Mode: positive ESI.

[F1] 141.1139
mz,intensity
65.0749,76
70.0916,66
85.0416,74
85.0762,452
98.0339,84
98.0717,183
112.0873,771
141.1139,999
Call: Likely Methenamine, C1N2CN3CN1CN(C2)C3 or a close isomer (C6H12N4, [M+H]+). Estimated probability 0.87. tR 1421 s. CE 40.
Ranked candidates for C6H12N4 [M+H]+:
  Methenamine, C1N2CN3CN1CN(C2)C3: 0.44
  none of these: 0.56
Peaks:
  85.0762 C4H9N2+ loss of C2H4N2
  98.0717 C4H8N3+ loss of C2H5N
  112.0873 C5H10N3+ loss of CH3N
  141.1139 C6H13N4+ precursor

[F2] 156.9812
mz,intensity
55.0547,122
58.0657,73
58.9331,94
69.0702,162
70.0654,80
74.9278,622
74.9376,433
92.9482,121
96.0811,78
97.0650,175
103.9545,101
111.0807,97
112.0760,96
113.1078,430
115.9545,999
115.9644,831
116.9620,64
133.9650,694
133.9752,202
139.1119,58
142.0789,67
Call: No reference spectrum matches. No formula scored well. The spectrum may be mixed. tR 1420 s. CE 40.

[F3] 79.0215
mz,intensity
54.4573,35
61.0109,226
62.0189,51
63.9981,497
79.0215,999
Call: Likely Dimethyl sulfoxide, C[S+](C)[O-] or a close isomer (C2H6OS, [M+H]+). Estimated probability 0.87. tR 1425 s. CE 40.
Ranked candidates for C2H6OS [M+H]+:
  Dimethyl sulfoxide, C[S+](C)[O-]: 0.45
  none of these: 0.55
Peaks:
  61.0109 C2H5S+ loss of H2O
  79.0215 C2H7OS+ precursor

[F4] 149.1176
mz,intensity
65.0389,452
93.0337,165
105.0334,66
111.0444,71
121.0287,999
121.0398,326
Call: Ion formula probably C7H17O3+. The spectrum may be mixed. tR 1420 s. CE 40.

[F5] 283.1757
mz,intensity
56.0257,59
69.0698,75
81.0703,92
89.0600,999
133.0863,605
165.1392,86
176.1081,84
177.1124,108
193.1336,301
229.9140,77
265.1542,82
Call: Likely Hexaethylene glycol, OCCOCCOCCOCCOCCOCCO or a close isomer (C12H26O7, [M+H]+). Class: Organooxygen compounds. Estimated probability 0.78. tR 1421 s. CE 40.
Ranked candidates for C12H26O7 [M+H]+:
  Hexaethylene glycol, OCCOCCOCCOCCOCCOCCO: 0.40
  none of these: 0.60
Peaks:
  69.0698 C5H9+
  81.0703 C6H9+
  89.0600 C4H9O2+
  133.0863 C6H13O3+
  177.1124 C8H17O4+

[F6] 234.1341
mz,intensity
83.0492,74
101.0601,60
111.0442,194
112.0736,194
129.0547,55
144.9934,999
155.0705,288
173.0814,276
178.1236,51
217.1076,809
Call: Ion formula C10H20NO5+; adduct and structure open. Estimated probability 1.00. The spectrum may be mixed. tR 1419 s. CE 40.
Peaks:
  83.0492 C5H7O+
  101.0601 C5H9O2+
  111.0442 C6H7O2+
  129.0547 C6H9O3+
  155.0705 C8H11O3+ loss of C2H9NO2
  173.0814 C8H13O4+ loss of C2H7NO
  217.1076 C10H17O5+ loss of NH3

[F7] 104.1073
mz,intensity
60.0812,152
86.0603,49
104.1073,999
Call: Likely Choline, C[N+](C)(C)CCO or a close isomer (C5H14NO, [M]+). Estimated probability 0.83. The spectrum may be mixed. tR 1421 s. CE 40.
Ranked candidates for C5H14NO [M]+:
  Choline, C[N+](C)(C)CCO: 0.45
  none of these: 0.55
Peaks:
  60.0812 C3H10N+ loss of C2H4O
  104.1073 C5H14NO+ precursor

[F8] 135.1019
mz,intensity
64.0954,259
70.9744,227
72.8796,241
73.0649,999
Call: Likely formula C6H14O3 ([M+H]+, ion C6H15O3+). Estimated probability 0.78. tR 1421 s. CE 40.
Ranked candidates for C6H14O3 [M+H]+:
  2-(2-Ethoxyethoxy)ethanol, CCOCCOCCO: 0.34
  1-methoxy-2-(methoxymethoxy)propane, COCOC(C)COC: 0.04
  none of these: 0.62
Peaks:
  73.0649 C4H9O+ loss of C2H6O2

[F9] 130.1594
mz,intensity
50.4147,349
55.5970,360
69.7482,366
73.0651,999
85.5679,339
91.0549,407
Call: Ion formula C8H20N+; adduct and structure open. This scan alone may not settle the call. Much of the strong signal is not assigned to this ion. tR 1420 s. CE 40.

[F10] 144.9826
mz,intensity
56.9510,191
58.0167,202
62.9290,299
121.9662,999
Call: Likely inorganic or metal-containing ion. Estimated probability 0.65. tR 1425 s. CE 40.

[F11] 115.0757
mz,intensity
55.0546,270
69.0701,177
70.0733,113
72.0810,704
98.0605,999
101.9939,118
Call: Likely formula C6H10O2 ([M+H]+, ion C6H11O2+). The spectrum may be mixed. tR 1425 s. CE 40.

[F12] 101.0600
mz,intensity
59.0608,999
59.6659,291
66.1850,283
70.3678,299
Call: Ion formula C5H9O2+; adduct and structure open. This scan alone may not settle the call. Much of the strong signal is not assigned to this ion. tR 1425 s. CE 40.

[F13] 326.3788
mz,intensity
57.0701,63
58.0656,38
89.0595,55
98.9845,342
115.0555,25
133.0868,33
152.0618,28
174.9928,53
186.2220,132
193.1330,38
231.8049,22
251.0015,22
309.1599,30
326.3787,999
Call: Ion formula C22H48N+; adduct and structure open. tR 1419 s. CE 40.

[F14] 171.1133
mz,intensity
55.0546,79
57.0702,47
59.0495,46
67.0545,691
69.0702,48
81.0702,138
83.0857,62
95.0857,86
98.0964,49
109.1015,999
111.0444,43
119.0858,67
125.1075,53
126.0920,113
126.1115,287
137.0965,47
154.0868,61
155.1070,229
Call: Ion formula C8H15N2O2+; adduct and structure open. tR 1418 s. CE 40.

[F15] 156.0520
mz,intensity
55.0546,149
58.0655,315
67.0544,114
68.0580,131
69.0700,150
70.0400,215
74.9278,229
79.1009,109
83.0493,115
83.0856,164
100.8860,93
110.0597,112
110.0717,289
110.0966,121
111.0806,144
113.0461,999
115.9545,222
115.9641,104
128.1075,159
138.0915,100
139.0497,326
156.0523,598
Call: Ion formula probably C4H6N5O2+. The call may need more than this one scan. The spectrum may be mixed. tR 1422 s. CE 40.

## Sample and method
Acquired on: Thermo Q Exactive HF-X Orbitrap
This injection: run type: pooled QC; method: positive ion data-dependent MS/MS; chromatography: HILIC; SeQuant ZIC- pHILIC (150 x 2.1mm,5um); material: Blood (serum)
Title: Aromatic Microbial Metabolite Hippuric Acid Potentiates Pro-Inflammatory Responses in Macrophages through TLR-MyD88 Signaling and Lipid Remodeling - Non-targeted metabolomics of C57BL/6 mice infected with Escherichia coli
